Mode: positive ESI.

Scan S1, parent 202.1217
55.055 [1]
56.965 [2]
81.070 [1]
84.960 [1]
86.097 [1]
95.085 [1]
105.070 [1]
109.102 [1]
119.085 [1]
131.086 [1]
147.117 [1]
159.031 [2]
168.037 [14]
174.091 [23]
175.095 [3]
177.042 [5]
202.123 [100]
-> Likely formula C13H15NO ([M+H]+, ion C13H16NO+). A better scan would help confirm this. Estimated probability 0.78. tR 2.7 min.
Ranked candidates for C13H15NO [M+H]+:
6-ethoxy-2,4-dimethylquinoline, CCOc1ccc2nc(C)cc(C)c2c1 0.41
not listed 0.59
Peaks:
m/z 81.070 C6H9+
m/z 174.091 C11H12NO+
m/z 202.123 C13H16NO+ (precursor)

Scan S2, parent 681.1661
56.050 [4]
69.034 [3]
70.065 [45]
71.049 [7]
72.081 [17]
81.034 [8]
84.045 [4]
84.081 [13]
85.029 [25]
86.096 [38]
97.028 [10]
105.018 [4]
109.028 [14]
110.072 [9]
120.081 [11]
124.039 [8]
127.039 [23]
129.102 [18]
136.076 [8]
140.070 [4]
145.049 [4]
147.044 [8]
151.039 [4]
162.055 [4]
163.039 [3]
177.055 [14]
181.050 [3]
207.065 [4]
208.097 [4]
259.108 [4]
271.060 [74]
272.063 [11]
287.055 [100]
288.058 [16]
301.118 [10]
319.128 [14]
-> Small ions: 129.102 C6H13N2O+, 120.081 C8H10N+, 86.096 C5H12N+, 85.029 C4H5O2+, 84.081 C5H10N+, 81.034 C5H5O+, 72.081 C4H10N+, 71.049 C4H7O+, 70.065 C4H8N+. Commonly read as 86.096 (leucine or isoleucine immonium), 70.065 (proline immonium), though other structures fit. tR 2.7 min.

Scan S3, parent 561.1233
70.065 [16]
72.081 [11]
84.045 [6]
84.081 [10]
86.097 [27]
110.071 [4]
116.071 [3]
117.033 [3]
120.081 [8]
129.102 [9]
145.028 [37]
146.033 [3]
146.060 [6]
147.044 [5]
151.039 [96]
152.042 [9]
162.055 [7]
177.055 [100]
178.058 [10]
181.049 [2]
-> Small ions: 120.081 C8H10N+, 86.097 C5H12N+, 84.081 C5H10N+, 84.045 C4H6NO+, 72.081 C4H10N+, 70.065 C4H8N+. Commonly read as 86.097 (leucine or isoleucine immonium), 70.065 (proline immonium), though other structures fit. tR 2.7 min.

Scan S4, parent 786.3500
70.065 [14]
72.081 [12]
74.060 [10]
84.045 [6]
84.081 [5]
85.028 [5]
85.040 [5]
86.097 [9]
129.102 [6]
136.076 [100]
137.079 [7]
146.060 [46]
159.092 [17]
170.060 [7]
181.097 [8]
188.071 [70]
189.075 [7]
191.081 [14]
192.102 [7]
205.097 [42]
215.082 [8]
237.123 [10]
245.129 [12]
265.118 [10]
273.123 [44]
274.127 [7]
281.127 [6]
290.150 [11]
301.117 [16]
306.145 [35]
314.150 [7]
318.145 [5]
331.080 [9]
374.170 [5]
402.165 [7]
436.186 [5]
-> Small ions: 159.092 C10H11N2+, 86.097 C5H12N+, 85.040 C3H5N2O+, 85.028 C4H5O2+, 84.081 C5H10N+, 84.045 C4H6NO+, 74.060 C3H8NO+, 72.081 C4H10N+, 70.065 C4H8N+. Commonly read as 159.092 (tryptophan immonium), though other structures fit. tR 2.7 min.

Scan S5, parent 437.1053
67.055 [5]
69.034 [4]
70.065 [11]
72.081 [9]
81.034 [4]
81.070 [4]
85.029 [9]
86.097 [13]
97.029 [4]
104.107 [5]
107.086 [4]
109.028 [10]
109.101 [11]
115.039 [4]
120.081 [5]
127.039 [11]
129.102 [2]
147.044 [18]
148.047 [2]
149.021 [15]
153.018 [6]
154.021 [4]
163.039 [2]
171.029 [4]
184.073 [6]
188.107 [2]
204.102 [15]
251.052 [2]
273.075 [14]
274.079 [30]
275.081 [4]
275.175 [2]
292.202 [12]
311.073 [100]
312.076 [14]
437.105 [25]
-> Small ions: 127.039 C6H7O3+, 109.101 C8H13+, 104.107 C5H14NO+, 86.097 C5H12N+, 85.029 C4H5O2+, 72.081 C4H10N+, 70.065 C4H8N+. tR 2.8 min.

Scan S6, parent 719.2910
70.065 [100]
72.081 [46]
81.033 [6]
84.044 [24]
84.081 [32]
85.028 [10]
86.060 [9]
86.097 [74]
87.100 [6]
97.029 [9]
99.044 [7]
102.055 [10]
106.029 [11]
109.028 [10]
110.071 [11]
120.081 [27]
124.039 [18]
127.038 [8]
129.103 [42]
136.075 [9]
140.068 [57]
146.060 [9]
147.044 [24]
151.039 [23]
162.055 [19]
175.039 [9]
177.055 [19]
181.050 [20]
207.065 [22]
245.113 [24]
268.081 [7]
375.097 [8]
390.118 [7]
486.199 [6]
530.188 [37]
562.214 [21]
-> Small ions: 129.103 C6H13N2O+, 120.081 C8H10N+, 102.055 C4H8NO2+, 99.044 C5H7O2+, 86.097 C5H12N+, 86.060 C4H8NO+, 85.028 C4H5O2+, 84.081 C5H10N+, 84.044 C4H6NO+, 72.081 C4H10N+, 70.065 C4H8N+. Commonly read as 120.081 (phenylalanine immonium), 86.097 (leucine or isoleucine immonium), 84.081 (lysine or pipecolate immonium), though other structures fit. tR 2.7 min.

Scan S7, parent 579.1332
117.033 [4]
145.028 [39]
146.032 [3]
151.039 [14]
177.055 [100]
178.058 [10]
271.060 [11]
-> Ion formula probably C26H27O15+. Estimated probability 0.79. tR 2.7 min.
Peaks:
m/z 117.033 C8H5O+
m/z 145.028 C9H5O2+
m/z 151.039 C8H7O3+
m/z 177.055 C10H9O3+
m/z 271.060 C15H11O5+

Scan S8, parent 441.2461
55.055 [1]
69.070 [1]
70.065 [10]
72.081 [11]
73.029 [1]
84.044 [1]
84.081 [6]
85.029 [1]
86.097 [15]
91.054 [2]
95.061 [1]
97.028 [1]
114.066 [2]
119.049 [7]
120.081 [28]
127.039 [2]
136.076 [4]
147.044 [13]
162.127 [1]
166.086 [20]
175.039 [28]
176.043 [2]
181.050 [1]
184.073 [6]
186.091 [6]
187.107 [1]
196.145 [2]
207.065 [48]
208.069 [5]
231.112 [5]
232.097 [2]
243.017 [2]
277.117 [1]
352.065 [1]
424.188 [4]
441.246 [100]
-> Small ions: 136.076 C8H10NO+, 120.081 C8H10N+, 86.097 C5H12N+, 84.081 C5H10N+, 72.081 C4H10N+, 70.065 C4H8N+. Commonly read as 120.081 (phenylalanine immonium), 70.065 (proline immonium), though other structures fit. tR 2.8 min.

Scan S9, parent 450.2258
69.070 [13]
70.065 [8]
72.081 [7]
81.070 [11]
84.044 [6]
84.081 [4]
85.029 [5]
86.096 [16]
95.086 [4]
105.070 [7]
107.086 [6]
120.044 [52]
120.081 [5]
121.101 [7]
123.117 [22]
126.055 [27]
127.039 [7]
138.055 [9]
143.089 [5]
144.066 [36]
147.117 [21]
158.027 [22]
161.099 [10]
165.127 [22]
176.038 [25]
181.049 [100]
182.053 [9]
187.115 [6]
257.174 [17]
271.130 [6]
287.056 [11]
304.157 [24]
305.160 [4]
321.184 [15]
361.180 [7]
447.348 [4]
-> Likely formula C19H35N3O7S ([M+H]+, ion C19H36N3O7S+). A better scan would help confirm this. Estimated probability 0.71. tR 2.8 min.
Peaks:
m/z 69.070 C5H9+
m/z 70.065 C4H8N+
m/z 72.081 C4H10N+
m/z 81.070 C6H9+
m/z 84.044 C4H6NO+
m/z 84.081 C5H10N+
m/z 85.029 C4H5O2+
m/z 86.096 C5H12N+
m/z 95.086 C7H11+
m/z 105.070 C8H9+
m/z 107.086 C8H11+
m/z 120.044 C7H6NO+
m/z 120.081 C8H10N+
m/z 121.101 C9H13+
m/z 123.117 C9H15+
m/z 126.055 C6H8NO2+
m/z 127.039 C6H7O3+
m/z 138.055 C7H8NO2+
m/z 143.089 C8H15S+
m/z 144.066 C6H10NO3+
m/z 147.117 C11H15+
m/z 158.027 C6H8NO2S+
m/z 161.099 C8H17OS+
m/z 165.127 C11H17O+
m/z 176.038 C6H10NO3S+
m/z 181.049 C9H9O4+
m/z 187.115 C10H19OS+
m/z 257.174 C14H25O4+
m/z 271.130 C12H19N2O5+
m/z 304.157 C14H26NO4S+
m/z 321.184 C14H29N2O4S+
m/z 361.180 C16H29N2O5S+

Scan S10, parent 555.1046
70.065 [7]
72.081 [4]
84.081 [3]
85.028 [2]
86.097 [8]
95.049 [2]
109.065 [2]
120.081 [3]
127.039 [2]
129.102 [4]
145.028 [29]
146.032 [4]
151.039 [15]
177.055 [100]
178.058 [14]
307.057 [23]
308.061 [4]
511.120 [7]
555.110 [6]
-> Small ions: 86.097 C5H12N+, 70.065 C4H8N+. Tentative formulas, best first: C17H23N4O17+ (95% of fragment height). tR 2.7 min.

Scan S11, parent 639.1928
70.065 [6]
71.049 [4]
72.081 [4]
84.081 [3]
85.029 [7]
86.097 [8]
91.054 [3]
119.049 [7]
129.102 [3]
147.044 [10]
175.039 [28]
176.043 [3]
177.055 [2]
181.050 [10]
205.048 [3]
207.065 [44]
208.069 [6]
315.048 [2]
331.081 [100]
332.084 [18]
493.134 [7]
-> Likely formula C29H34O16 ([M+H]+, ion C29H35O16+). Likely class: Flavonoids. Estimated probability 0.74. tR 2.7 min.
Peaks:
m/z 71.049 C4H7O+
m/z 85.029 C4H5O2+
m/z 119.049 C8H7O+
m/z 147.044 C9H7O2+
m/z 175.039 C10H7O3+
m/z 181.050 C9H9O4+
m/z 207.065 C11H11O4+
m/z 331.081 C17H15O7+
m/z 493.134 C23H25O12+

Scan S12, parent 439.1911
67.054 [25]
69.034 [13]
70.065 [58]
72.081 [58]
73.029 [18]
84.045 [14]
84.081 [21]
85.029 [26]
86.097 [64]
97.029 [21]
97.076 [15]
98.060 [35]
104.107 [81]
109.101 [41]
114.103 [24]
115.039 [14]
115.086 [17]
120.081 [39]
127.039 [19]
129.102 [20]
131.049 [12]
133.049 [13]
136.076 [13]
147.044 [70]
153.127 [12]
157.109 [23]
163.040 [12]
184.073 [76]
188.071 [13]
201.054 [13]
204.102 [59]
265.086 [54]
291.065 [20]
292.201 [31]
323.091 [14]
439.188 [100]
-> Losses from the precursor: C12H20O10 to 115.086. Small ions: 136.076 C8H10NO+, 120.081 C8H10N+, 115.086 C5H11N2O+, 115.039 C5H7O3+, 109.101 C8H13+, 104.107 C5H14NO+, 97.076 C5H9N2+, 97.029 C5H5O2+, 86.097 C5H12N+, 85.029 C4H5O2+, 84.081 C5H10N+, 84.045 C4H6NO+, 73.029 C3H5O2+, 72.081 C4H10N+, 70.065 C4H8N+, 69.034 C4H5O+, 67.054 C5H7+. Commonly read as 136.076 (tyrosine immonium), 120.081 (phenylalanine immonium), 104.107 (choline), though other structures fit. tR 2.7 min.

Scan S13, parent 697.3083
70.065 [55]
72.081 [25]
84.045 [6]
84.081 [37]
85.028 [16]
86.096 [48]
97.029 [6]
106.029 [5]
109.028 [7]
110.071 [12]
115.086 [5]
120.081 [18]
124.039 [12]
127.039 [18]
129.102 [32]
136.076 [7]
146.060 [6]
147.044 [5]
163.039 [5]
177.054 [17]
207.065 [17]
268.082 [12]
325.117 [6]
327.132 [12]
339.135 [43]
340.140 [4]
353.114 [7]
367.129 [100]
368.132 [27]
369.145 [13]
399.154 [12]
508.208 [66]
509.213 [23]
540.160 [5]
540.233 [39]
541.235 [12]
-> Small ions: 136.076 C8H10NO+, 127.039 C6H7O3+, 120.081 C8H10N+, 115.086 C5H11N2O+, 97.029 C5H5O2+, 86.096 C5H12N+, 85.028 C4H5O2+, 84.081 C5H10N+, 84.045 C4H6NO+, 72.081 C4H10N+, 70.065 C4H8N+. Commonly read as 120.081 (phenylalanine immonium), 86.096 (leucine or isoleucine immonium), 84.081 (lysine or pipecolate immonium), though other structures fit. tR 2.8 min.

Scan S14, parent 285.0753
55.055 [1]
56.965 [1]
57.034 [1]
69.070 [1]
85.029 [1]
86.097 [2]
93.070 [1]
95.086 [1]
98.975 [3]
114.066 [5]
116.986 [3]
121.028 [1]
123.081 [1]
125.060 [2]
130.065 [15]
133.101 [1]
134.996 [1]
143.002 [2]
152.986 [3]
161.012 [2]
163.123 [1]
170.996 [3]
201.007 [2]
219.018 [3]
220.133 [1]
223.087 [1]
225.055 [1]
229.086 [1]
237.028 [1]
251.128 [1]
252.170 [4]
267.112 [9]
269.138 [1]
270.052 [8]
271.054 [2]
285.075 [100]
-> Small ions: 130.065 C9H8N+, 95.086 C7H11+, 86.097 C5H12N+, 85.029 C4H5O2+, 69.070 C5H9+, 57.034 C3H5O+. Commonly read as 130.065 (indole methylene), though other structures fit. tR 2.7 min.

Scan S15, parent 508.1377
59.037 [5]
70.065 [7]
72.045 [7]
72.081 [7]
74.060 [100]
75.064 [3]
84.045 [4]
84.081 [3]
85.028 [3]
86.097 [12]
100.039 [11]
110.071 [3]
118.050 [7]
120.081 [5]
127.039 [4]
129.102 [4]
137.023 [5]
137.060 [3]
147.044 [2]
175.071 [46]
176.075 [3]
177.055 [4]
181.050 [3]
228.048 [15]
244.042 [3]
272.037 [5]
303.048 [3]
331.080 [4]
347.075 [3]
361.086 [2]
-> Small ions: 120.081 C8H10N+, 118.050 C4H8NO3+, 100.039 C4H6NO2+, 86.097 C5H12N+, 74.060 C3H8NO+, 72.081 C4H10N+, 72.045 C3H6NO+, 70.065 C4H8N+. tR 2.8 min.

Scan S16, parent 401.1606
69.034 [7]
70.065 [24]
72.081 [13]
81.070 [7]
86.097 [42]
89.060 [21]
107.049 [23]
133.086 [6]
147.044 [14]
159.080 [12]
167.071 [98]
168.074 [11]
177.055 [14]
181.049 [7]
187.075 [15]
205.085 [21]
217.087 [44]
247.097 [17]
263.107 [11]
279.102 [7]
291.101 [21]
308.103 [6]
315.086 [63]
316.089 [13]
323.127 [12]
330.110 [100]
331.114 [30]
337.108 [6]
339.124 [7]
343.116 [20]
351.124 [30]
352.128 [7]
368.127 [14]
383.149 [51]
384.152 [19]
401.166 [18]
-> Losses from the precursor: H2O to 383.149. Tentative formulas, best first: C23H21N4O3+ (87% of fragment height). Assuming C23H21N4O3+: fragment formulas: 383.149 C23H19N4O2+, 351.124 C22H15N4O+, 339.124 C21H15N4O+, 337.108 C21H13N4O+, 315.086 C18H11N4O2+, 308.103 C17H14N3O3+, 291.101 C19H15O3+, 279.102 C18H15O3+, 263.107 C18H15O2+, 247.097 C15H11N4+, 217.087 C13H13O3+, 187.075 C12H11O2+, 177.055 C10H9O3+, 167.071 C9H11O3+, 159.080 C11H11O+, 147.044 C9H7O2+, 107.049 C7H7O+, 86.097 C5H12N+, 81.070 C6H9+, 72.081 C4H10N+, 70.065 C4H8N+, 69.034 C4H5O+. tR 2.7 min.

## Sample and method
Source: Mus musculus
Instrument: Q Exactive
Study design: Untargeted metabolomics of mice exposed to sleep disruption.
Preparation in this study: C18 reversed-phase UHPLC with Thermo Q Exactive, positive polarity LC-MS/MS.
Sample: method: C18 reversed-phase UHPLC, positive mode, Q Exactive; treatment: sleep disruption (group not specified); strain: C57BL/6N
Study: ONR MouseStudy
Tags: Sleep disruption
